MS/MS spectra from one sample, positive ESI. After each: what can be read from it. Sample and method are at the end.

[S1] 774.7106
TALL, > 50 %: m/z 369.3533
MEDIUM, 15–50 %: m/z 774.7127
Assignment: Tentatively the lipid CE 26:4 (C53H88O2, [M+NH4]+). Observed at 688 s.

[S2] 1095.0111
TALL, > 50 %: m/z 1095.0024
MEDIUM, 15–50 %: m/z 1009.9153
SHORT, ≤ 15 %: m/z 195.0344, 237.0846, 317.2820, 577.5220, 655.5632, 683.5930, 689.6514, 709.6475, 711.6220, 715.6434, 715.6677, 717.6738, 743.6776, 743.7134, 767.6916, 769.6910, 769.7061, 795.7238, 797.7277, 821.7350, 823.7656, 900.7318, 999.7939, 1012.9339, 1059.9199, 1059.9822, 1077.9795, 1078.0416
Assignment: Ion formula C71H132NO6+; adduct and structure open. This scan alone may not settle the call. Observed at 723 s.

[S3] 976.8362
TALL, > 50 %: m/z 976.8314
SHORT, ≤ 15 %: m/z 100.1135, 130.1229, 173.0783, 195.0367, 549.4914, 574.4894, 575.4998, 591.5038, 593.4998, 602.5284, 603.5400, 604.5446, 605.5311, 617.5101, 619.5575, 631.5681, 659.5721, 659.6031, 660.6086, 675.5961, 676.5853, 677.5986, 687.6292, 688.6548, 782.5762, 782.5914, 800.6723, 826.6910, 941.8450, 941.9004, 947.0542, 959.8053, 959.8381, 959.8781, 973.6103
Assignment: Assigned ions: 826.6910 C52H92NO6+, 687.6292 C45H83O4+, 631.5681 C41H75O4+. Tentative composition C63H110NO6+. Observed at 608 s.

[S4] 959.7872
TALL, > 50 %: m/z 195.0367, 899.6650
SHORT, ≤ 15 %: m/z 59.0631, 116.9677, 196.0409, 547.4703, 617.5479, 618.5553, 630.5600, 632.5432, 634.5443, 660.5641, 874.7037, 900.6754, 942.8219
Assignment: Tentative composition C61H103N2O6+. Another ion of the same compound would help confirm this. Observed at 600 s.

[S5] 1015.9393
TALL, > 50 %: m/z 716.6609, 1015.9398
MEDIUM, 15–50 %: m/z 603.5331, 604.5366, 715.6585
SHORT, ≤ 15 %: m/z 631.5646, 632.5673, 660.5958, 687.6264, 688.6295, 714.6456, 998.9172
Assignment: Mass differences fit NH3 to 998.9172. Tentative composition C65H124NO6+. The selected precursor is its M+1 isotope peak. Observed at 691 s.

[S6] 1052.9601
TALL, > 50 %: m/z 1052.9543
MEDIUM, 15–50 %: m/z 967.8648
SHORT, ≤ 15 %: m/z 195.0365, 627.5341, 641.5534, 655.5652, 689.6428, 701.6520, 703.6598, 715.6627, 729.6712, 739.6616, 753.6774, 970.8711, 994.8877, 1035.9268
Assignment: Fragment formulas: 994.8877 C64H116NO6+, 753.6774 C50H89O4+, 715.6627 C47H87O4+, 641.5534 C42H73O4+. Tentative composition C68H126NO6+. Observed at 698 s.

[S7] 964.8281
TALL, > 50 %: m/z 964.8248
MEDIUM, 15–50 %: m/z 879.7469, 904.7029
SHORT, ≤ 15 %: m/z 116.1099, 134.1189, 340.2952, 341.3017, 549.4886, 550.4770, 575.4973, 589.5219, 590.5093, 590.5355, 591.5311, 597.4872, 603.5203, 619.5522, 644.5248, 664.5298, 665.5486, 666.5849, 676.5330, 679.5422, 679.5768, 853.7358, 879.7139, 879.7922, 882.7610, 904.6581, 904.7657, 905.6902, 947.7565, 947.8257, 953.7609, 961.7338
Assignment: Tentative composition C62H108NO6+. The selected precursor is its M+2 isotope peak. Observed at 623 s.

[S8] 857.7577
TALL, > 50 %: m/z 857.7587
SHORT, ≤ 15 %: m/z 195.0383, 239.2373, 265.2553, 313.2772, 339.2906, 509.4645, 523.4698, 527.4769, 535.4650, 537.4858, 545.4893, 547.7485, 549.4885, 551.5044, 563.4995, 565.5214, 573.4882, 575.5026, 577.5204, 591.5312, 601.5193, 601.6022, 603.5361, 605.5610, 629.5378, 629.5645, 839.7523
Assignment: Mass differences fit H2O to 839.7523. Main product ions: 603.5361 C39H71O4+, 601.5193 C39H69O4+, 577.5204 C37H69O4+, 575.5026 C37H67O4+, 551.5044 C35H67O4+, 537.4858 C34H65O4+. Tentative composition C55H101O6+. Observed at 629 s.

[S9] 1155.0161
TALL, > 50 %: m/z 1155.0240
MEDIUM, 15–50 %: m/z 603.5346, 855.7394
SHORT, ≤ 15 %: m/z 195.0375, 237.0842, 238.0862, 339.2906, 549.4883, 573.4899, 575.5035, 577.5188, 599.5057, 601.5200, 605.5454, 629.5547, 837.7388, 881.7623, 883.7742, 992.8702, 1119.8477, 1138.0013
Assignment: Assigned ions: 883.7742 C57H103O6+, 881.7623 C57H101O6+. Tentative composition C73H136NO8+. Observed at 676 s.

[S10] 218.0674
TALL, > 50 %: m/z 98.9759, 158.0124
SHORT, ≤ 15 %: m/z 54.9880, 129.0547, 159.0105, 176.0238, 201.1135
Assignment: Reads as calcium adduct ion (CaC5H17NO4Na+). Observed at 740 s.

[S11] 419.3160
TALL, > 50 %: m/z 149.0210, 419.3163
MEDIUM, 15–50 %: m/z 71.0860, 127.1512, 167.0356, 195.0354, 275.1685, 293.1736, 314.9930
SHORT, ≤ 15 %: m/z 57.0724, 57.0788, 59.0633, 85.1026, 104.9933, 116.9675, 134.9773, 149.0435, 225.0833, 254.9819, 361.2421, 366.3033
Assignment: Tentative composition C26H43O4+. The call may need more than this one scan. Much of the strong signal is not assigned to this ion. Observed at 721 s.

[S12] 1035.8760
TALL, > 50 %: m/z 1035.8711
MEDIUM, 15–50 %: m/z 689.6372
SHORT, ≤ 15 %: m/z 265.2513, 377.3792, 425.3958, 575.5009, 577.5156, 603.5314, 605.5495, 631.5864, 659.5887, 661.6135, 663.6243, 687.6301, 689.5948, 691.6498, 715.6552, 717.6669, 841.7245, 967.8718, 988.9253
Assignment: Tentative composition C65H120KO6+. Observed at 698 s.

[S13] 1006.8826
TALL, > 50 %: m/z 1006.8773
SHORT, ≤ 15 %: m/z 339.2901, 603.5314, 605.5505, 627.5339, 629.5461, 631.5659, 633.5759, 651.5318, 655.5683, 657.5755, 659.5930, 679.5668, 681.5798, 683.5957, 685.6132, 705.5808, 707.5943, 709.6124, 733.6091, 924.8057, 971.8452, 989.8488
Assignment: Main product ions: 655.5683 C43H75O4+, 631.5659 C41H75O4+. Ion formula C65H116NO6+; adduct and structure open. Observed at 653 s.

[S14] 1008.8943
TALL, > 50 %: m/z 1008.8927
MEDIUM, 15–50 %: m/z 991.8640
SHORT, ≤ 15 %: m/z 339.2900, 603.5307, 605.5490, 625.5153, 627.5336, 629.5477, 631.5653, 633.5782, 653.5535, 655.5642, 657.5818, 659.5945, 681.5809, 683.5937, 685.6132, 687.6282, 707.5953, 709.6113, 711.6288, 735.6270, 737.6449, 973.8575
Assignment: Fragment formulas: 709.6113 C47H81O4+, 685.6132 C45H81O4+, 681.5809 C45H77O4+, 631.5653 C41H75O4+. Ion formula C65H118NO6+; adduct and structure open. Likely class: Glycerolipids. Observed at 664 s.

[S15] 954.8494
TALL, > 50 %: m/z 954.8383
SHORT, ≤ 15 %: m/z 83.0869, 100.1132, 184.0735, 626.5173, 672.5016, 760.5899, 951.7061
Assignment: Low-mass fragments fit 100.1132 C6H14N+, 83.0869 C6H11+. Observed at 618 s.

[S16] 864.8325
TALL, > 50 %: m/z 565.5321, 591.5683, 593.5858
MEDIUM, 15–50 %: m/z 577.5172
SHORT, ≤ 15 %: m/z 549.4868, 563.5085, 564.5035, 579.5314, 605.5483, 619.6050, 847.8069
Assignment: Mass differences fit NH3 to 847.8069. Ion formula C55H110NO5+; adduct and structure open. This scan alone may not settle the call. Observed at 675 s.

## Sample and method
Organism or sample type: Homo sapiens
This injection: strain: Huh-7; material: cultured liver cells; method: positive mode QTOF
Study: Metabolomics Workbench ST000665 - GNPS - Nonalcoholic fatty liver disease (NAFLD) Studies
Tags: Metabolomics Workbench, ST000665, MS analysis
